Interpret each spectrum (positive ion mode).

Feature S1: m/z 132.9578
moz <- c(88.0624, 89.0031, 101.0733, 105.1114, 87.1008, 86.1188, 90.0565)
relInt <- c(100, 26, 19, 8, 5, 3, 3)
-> Reads as inorganic or metal-containing ion. This scan alone may not settle the call. Eluted at 9.8 min.

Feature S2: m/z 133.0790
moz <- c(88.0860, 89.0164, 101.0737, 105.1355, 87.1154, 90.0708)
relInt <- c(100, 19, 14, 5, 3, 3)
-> Tentative composition C5H13N2S+. This scan alone may not settle the call. Some main peaks are unassigned, so the spectrum may be mixed. Eluted at 9.7 min.

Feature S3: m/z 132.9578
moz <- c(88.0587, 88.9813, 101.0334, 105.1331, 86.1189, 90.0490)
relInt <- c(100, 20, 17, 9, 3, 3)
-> Reads as inorganic or metal-containing ion. This scan alone may not settle the call. Eluted at 9.8 min.

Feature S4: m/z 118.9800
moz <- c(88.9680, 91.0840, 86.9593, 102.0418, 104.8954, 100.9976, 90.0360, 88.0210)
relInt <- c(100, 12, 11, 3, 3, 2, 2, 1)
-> Reads as inorganic or metal-containing ion. This scan alone may not settle the call. Eluted at 9.8 min.

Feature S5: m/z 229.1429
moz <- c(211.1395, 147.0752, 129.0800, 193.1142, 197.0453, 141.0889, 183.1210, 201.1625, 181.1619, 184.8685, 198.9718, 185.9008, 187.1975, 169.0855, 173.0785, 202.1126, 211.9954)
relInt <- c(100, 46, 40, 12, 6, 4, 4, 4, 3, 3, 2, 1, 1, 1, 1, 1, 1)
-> Ion formula C12H21O4+; adduct and structure open. This scan alone may not settle the call. Some main peaks are unassigned, so the spectrum may be mixed. Eluted at 9.8 min.

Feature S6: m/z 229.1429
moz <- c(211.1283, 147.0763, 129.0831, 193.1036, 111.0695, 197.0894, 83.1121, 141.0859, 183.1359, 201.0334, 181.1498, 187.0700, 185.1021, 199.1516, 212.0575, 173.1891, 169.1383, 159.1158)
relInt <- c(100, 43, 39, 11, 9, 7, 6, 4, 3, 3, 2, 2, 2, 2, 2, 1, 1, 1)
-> Tentative composition C12H21O4+. This scan alone may not settle the call. Some main peaks are unassigned, so the spectrum may be mixed. Eluted at 9.8 min.

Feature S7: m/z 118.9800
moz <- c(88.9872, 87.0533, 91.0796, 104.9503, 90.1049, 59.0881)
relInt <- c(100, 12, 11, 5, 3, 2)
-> Reads as inorganic or metal-containing ion. This scan alone may not settle the call. Eluted at 9.8 min.

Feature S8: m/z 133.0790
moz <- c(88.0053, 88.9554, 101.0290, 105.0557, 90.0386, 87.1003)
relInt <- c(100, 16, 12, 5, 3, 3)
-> Tentative composition C5H13N2S+. This scan alone may not settle the call. Some main peaks are unassigned, so the spectrum may be mixed. Eluted at 9.7 min.

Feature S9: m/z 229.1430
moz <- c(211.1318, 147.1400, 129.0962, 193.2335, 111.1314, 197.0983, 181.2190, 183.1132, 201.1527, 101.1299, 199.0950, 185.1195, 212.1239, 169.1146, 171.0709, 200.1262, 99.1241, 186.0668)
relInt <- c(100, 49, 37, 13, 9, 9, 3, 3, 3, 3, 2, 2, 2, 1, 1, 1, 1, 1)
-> Ion C12H21O4+, likely [M+H]+ of C12H20O4; structure open. This scan alone may not settle the call. Eluted at 9.8 min.
Peaks: 211.1318 C12H19O3+ (H2O lost)

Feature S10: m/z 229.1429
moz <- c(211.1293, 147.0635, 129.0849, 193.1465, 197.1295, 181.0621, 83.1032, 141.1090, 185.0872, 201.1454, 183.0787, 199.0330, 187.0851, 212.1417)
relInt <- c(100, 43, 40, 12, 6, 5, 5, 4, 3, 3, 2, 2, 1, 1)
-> Tentative composition C12H21O4+. This scan alone may not settle the call. Eluted at 9.8 min.

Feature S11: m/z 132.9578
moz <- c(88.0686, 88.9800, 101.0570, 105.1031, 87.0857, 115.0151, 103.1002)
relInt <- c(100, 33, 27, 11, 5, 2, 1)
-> Reads as inorganic or metal-containing ion. This scan alone may not settle the call. Eluted at 9.8 min.

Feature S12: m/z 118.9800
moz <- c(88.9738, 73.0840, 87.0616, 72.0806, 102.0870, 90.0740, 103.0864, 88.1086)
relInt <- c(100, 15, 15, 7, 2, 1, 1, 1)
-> Reads as inorganic or metal-containing ion. This scan alone may not settle the call. Eluted at 9.8 min.

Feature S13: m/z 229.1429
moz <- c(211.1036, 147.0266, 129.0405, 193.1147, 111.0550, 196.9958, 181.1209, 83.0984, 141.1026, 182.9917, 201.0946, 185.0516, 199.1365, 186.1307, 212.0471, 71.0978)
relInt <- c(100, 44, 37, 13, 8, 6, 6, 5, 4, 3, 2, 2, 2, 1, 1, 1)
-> Tentative composition C12H21O4+. This scan alone may not settle the call. Some main peaks are unassigned, so the spectrum may be mixed. Eluted at 9.7 min.

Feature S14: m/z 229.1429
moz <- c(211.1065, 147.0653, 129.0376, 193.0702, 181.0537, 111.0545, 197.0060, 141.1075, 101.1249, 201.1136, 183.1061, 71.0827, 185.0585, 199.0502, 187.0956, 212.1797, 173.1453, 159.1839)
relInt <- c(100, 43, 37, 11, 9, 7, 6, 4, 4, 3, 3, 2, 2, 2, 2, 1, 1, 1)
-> Ion formula C12H21O4+; adduct and structure open. This scan alone may not settle the call. Some main peaks are unassigned, so the spectrum may be mixed. Eluted at 9.7 min.

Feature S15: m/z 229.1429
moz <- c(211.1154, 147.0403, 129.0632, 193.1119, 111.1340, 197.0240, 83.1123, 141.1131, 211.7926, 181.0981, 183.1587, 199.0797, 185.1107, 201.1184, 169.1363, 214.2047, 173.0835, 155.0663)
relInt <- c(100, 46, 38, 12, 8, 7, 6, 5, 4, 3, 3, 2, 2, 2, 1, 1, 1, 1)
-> Tentative composition C12H21O4+. This scan alone may not settle the call. Some main peaks are unassigned, so the spectrum may be mixed. Eluted at 9.8 min.

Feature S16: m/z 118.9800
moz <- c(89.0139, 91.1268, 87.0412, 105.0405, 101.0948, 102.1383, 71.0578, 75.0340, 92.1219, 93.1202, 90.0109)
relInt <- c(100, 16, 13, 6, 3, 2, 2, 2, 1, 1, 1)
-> Reads as inorganic or metal-containing ion. This scan alone may not settle the call. Eluted at 9.8 min.

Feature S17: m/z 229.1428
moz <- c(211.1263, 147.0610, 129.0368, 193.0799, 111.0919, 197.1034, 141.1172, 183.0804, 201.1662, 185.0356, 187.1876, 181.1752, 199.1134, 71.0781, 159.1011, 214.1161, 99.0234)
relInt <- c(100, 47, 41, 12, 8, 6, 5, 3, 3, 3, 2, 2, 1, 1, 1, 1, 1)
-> Tentative composition C12H21O4+. This scan alone may not settle the call. Some main peaks are unassigned, so the spectrum may be mixed. Eluted at 9.8 min.

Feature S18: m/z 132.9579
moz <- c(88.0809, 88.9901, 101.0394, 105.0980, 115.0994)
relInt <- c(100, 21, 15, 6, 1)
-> Reads as inorganic or metal-containing ion. This scan alone may not settle the call. Eluted at 9.8 min.

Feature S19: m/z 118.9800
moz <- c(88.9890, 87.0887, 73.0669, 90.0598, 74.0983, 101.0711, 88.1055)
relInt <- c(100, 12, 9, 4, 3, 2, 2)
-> Reads as inorganic or metal-containing ion. This scan alone may not settle the call. Eluted at 9.7 min.

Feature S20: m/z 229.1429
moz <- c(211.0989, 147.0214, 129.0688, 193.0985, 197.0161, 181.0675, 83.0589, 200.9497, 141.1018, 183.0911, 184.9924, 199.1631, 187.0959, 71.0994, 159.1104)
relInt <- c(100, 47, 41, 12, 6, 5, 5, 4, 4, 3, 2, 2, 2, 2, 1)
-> Tentative composition C12H21O4+. This scan alone may not settle the call. Some main peaks are unassigned, so the spectrum may be mixed. Eluted at 9.7 min.

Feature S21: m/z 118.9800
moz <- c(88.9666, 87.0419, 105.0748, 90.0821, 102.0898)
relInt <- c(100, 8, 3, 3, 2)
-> Reads as inorganic or metal-containing ion. This scan alone may not settle the call. Eluted at 9.7 min.

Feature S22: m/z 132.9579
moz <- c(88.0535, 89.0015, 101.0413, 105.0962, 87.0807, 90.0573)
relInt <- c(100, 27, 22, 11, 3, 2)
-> Reads as inorganic or metal-containing ion. This scan alone may not settle the call. Eluted at 9.8 min.

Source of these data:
Organism or sample type: Homo sapiens
MS platform: LTQ Orbitrap Velos (Thermo Scientific)
Preparation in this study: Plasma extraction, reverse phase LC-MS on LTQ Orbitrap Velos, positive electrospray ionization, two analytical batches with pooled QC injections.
Material: maternal plasma
Project: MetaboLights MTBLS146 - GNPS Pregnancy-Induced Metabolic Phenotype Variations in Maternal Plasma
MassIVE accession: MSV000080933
